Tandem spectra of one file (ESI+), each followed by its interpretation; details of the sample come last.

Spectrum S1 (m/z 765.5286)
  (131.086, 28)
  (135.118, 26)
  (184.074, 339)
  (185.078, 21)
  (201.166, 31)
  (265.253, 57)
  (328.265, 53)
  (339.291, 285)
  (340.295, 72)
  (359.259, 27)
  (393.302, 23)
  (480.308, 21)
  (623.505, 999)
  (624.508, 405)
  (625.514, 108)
Composition C43H75NO8P+; not identified further. What was isolated is the M+1 isotope of that ion. It comes off at 634 s.

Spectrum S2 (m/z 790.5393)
  (81.071, 25)
  (93.072, 22)
  (95.086, 38)
  (107.085, 22)
  (109.099, 20)
  (117.071, 28)
  (121.101, 22)
  (131.085, 29)
  (135.117, 30)
  (147.118, 20)
  (164.006, 29)
  (184.074, 572)
  (185.078, 40)
  (201.163, 23)
  (273.260, 23)
  (291.269, 53) C20H35O+
  (328.265, 66) C22H34NO+
  (334.313, 23)
  (359.258, 23)
  (363.291, 41) C23H39O3+
  (365.308, 248) C23H41O3+
  (366.310, 46)
  (605.460, 29)
  (646.491, 44)
  (647.504, 36)
  (649.521, 999)
  (650.523, 551)
  (651.530, 109)
  (744.474, 21)
  (787.508, 41)
  (788.526, 63)
  (788.618, 32)
  (790.546, 21) C45H77NO8P+ precursor
Composition C45H77NO8P+; not identified further. (p = 1.00). It comes off at 650 s.

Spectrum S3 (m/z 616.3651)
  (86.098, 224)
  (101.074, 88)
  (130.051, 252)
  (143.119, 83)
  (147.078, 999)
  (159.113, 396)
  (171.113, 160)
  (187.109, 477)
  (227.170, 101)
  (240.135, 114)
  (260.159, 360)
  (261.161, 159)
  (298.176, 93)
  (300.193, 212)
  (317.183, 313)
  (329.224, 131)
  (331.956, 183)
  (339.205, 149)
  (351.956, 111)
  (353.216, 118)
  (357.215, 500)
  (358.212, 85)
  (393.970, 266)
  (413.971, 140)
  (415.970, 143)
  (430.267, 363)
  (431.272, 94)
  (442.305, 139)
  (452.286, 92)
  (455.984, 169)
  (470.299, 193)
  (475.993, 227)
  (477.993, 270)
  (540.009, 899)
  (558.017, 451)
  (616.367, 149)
By mass alone: 147.078 C5H11N2O3+, 130.051 C5H8NO3+. No confident formula. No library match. It comes off at 220 s.

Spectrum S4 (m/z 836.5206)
  (115.076, 49) C6H11O2+
  (117.092, 77) C6H13O2+
  (120.967, 113)
  (157.107, 43)
  (157.123, 45) C9H17O2+
  (164.007, 111)
  (175.134, 71) C9H19O3+
  (184.074, 999)
  (185.077, 65)
  (313.198, 36)
  (313.274, 75) C19H37O3+
  (389.252, 57)
  (447.294, 65)
  (487.225, 35)
  (505.328, 55)
  (563.378, 65) C36H51O5+
  (597.495, 175)
  (598.496, 59)
  (621.424, 59)
  (651.545, 38)
  (653.545, 66)
  (654.548, 36)
  (673.525, 88) C45H69O4+
  (674.518, 35)
  (679.458, 84)
  (695.503, 254)
  (696.513, 150)
  (697.506, 43)
  (737.502, 62)
  (738.503, 37)
  (778.542, 55)
  (793.486, 172) C45H71NaO8P+ (loss of C2H5N)
  (794.482, 81)
  (795.549, 40)
  (834.601, 55)
  (836.523, 247) C47H76NNaO8P+ precursor
Tentative composition C47H76NNaO8P+. Class: Glycerophospholipids. Another ion of the same compound would help confirm this. (p = 0.90). It comes off at 629 s.

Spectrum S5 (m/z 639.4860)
  (95.087, 45)
  (109.102, 37)
  (123.117, 65) C9H15+
  (130.002, 34)
  (148.014, 244) C2H8NNaO3P+
  (243.211, 51)
  (256.264, 23)
  (260.239, 287) C18H30N+
  (261.236, 37)
  (280.264, 22)
  (332.291, 29)
  (334.312, 148) C22H40NO+
  (335.313, 28)
  (498.468, 621) C32H61NNaO+
  (499.472, 206)
  (514.462, 171) C32H61NNaO2+
  (515.468, 73)
  (516.480, 999) C32H63NNaO2+
  (517.481, 283)
  (518.492, 44) C32H65NNaO2+
  (532.470, 226)
  (533.477, 65)
  (623.491, 47)
  (639.486, 269) C34H69N2NaO5P+ precursor
Likely formula C34H69N2O5P ([M+Na]+, ion C34H69N2NaO5P+). Another ion of the same compound would help confirm this. (p = 0.90). It comes off at 572 s.

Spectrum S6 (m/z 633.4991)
  (107.088, 46)
  (135.117, 97)
  (184.069, 39)
  (236.239, 769) C16H30N+
  (237.242, 139)
  (256.265, 57) C16H34NO+
  (280.266, 246) C18H34NO+
  (281.266, 52)
  (474.470, 997) C32H60NO+
  (475.471, 205)
  (492.478, 999)
  (493.482, 302)
  (494.486, 83)
  (572.437, 45)
  (615.491, 46) C34H68N2O5P+ (loss of H2O)
Composition C34H70N2O6P+; not identified further. Class: Organic phosphoric acids and derivatives. (p = 0.99). It comes off at 572 s.

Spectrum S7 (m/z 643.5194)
  (81.070, 67) C6H9+
  (95.086, 53) C7H11+
  (109.102, 63) C8H13+
  (123.117, 79) C9H15+
  (135.119, 45)
  (165.165, 47) C12H21+
  (208.205, 44)
  (256.266, 77) C16H34NO+
  (260.239, 290) C18H30N+
  (261.242, 38)
  (262.254, 499) C18H32N+
  (263.255, 110)
  (280.265, 183) C18H34NO+
  (306.278, 40)
  (334.314, 219) C22H40NO+
  (335.312, 38)
  (474.466, 42)
  (492.485, 44)
  (498.469, 428) C34H60NO+
  (499.474, 211)
  (500.484, 999) C34H62NO+
  (501.487, 321)
  (502.486, 58)
  (515.466, 47)
  (516.479, 748) C34H62NO2+
  (517.482, 277)
  (518.493, 950)
  (519.499, 388)
  (520.504, 95)
  (533.483, 38)
  (623.495, 44)
  (625.504, 48)
  (640.412, 223)
  (640.492, 47)
  (640.913, 170)
  (641.411, 90)
Tentatively CCCCCCCCCC=CCCC=CC(O)C(COP(=O)(O)CCN)NC(=O)CCCCCCCCCCCCCCC or a related isomer (C36H71N2O5P, [M+H]+). Class: Sphingolipids. (p = 0.51). It comes off at 583 s.
Candidates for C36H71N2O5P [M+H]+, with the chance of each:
CCCCCCCCCC=CCCC=CC(O)C(COP(=O)(O)CCN)NC(=O)CCCCCCCCCCCCCCC: 0.44
none of these: 0.56

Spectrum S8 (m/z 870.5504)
  (140.072, 23)
  (158.082, 57) C7H12NO3+
  (176.093, 75) C7H14NO4+
  (184.074, 120)
  (208.038, 21)
  (220.038, 91) C7H11NO5P+
  (238.049, 34)
  (239.238, 33)
  (274.070, 38)
  (313.275, 213) C19H37O3+
  (314.279, 49)
  (597.489, 999)
  (598.493, 430)
  (599.498, 114)
  (816.518, 61)
  (817.522, 43)
  (834.532, 27)
  (870.549, 40) C46H81NO12P+ precursor
Likely formula C46H80NO12P ([M+H]+, ion C46H81NO12P+). (p = 0.76). It comes off at 611 s.
Candidates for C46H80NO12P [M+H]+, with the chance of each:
CCC=CCC=CCC=CCC=CCC=CCCCC(=O)OC(COC(=O)CCCCCCCCCCCCCCC)COP(=O)(O)OCCNCC1(O)OCC(O)C1O (in silico): 0.14
none of these: 0.86

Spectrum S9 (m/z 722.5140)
  (83.088, 73)
  (97.103, 60)
  (111.118, 158) C8H15+
  (125.133, 75) C9H17+
  (184.074, 976)
  (185.076, 80)
  (201.169, 54)
  (279.263, 52)
  (328.261, 141)
  (359.247, 53)
  (385.274, 71) C18H42O6P+
  (581.426, 44)
  (581.494, 999)
  (582.498, 403)
  (583.476, 176) C38H63O4+
  (584.476, 60)
  (719.830, 61)
  (720.581, 58)
Composition C41H73NO7P+; not identified further. Class: Glycerophospholipids. (p = 0.99). It comes off at 614 s.

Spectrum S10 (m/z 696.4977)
  (81.073, 32)
  (85.103, 37)
  (95.086, 35)
  (109.100, 42)
  (126.032, 39)
  (135.118, 37)
  (184.073, 855)
  (185.077, 43)
  (197.231, 42)
  (236.238, 559) C16H30N+
  (237.241, 64)
  (253.252, 40)
  (328.266, 91) C22H34NO+
  (329.263, 32)
  (358.309, 83)
  (512.485, 33)
  (514.471, 32)
  (530.481, 63)
  (531.489, 54)
  (544.503, 63)
  (550.447, 35)
  (552.515, 679)
  (553.517, 314)
  (554.522, 82)
  (555.480, 763) C37H63O3+
  (556.484, 338)
  (557.495, 51) C37H65O3+
  (558.481, 35)
  (560.495, 96)
  (570.525, 999)
  (571.530, 382)
  (572.515, 115)
  (677.542, 108)
  (693.444, 30)
  (693.516, 69)
Tentative composition C39H71NO7P+. Class: Glycerophospholipids. (p = 0.79). It comes off at 608 s.

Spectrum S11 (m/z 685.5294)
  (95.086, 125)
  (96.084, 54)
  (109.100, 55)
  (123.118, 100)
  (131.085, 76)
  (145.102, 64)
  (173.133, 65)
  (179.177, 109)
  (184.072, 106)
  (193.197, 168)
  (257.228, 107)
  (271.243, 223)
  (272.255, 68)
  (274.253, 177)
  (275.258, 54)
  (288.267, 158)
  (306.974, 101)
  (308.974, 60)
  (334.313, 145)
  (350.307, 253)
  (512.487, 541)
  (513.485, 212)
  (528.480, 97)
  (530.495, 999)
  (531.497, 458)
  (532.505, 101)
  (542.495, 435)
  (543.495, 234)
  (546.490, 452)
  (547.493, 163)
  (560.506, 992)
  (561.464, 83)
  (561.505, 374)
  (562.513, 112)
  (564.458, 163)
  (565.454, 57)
By mass alone: 173.133 C13H17+, 145.102 C11H13+, 123.118 C9H15+, 95.086 C7H11+. Formula candidates: C38H74N2O6P+ 0.13. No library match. It comes off at 593 s.

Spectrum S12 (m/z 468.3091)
  (95.085, 42)
  (98.985, 75) H4O4P+
  (155.010, 115)
  (184.076, 59)
  (293.303, 76)
  (296.293, 142)
  (327.290, 999) C20H39O3+
  (328.293, 147)
Composition C22H47NO7P+; not identified further. A better scan would help confirm this. (p = 0.98). It comes off at 437 s.

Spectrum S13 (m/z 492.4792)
  (93.070, 61) C7H9+
  (97.103, 48)
  (107.088, 76)
  (121.102, 53) C9H13+
  (135.117, 53)
  (184.074, 56)
  (236.239, 353) C16H30N+
  (237.242, 74)
  (256.269, 53)
  (280.262, 393)
  (281.268, 113)
  (474.470, 999) C32H60NO+ (loss of H2O)
  (475.468, 318)
  (476.476, 118)
  (492.481, 325) C32H62NO2+ precursor
Tentative composition C32H62NO2+. (p = 0.70). It comes off at 571 s.

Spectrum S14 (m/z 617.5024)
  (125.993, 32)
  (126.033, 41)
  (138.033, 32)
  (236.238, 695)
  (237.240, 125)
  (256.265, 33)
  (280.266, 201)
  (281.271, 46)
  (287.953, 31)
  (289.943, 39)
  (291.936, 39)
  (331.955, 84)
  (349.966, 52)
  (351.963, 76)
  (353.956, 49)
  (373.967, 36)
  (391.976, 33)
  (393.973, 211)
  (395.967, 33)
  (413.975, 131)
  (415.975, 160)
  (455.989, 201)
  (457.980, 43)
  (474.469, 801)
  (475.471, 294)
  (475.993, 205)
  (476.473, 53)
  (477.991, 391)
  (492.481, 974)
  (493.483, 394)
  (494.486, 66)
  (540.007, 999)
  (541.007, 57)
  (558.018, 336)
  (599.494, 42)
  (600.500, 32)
Likely formula C34H69N2O5P ([M+H]+, ion C34H70N2O5P+). It comes off at 568 s.

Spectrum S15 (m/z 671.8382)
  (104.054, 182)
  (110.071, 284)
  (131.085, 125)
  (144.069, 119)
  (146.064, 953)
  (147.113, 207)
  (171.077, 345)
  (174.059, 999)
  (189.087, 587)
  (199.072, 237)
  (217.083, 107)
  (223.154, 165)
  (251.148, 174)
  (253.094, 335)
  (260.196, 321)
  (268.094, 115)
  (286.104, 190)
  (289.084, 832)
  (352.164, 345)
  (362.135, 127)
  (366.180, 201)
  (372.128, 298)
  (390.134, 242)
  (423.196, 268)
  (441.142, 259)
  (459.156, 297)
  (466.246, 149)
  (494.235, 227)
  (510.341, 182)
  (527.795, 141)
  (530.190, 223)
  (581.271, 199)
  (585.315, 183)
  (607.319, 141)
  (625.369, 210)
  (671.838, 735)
By mass alone: 171.077 C7H11N2O3+, 147.113 C6H15N2O2+. No confident formula. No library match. It comes off at 245 s.

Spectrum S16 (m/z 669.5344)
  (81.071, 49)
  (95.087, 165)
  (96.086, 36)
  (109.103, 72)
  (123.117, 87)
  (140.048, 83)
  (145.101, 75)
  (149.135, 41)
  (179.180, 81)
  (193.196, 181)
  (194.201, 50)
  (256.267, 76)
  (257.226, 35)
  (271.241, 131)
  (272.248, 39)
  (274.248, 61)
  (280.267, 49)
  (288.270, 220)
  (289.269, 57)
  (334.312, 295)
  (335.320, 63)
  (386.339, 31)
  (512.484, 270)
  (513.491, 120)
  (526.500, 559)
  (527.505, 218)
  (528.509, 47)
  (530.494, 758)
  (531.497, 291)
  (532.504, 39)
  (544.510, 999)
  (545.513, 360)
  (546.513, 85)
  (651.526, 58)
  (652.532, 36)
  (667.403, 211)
By mass alone: 123.117 C9H15+, 95.087 C7H11+. Formula candidates: C38H74N2O5P+ 0.34. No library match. It comes off at 633 s.

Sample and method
Source given for the study: food metagenome
Mass spectrometer: maXis
Run details: method: dilution 5x; material: squid 19
Dataset: GFOP - subsets - Qemistree
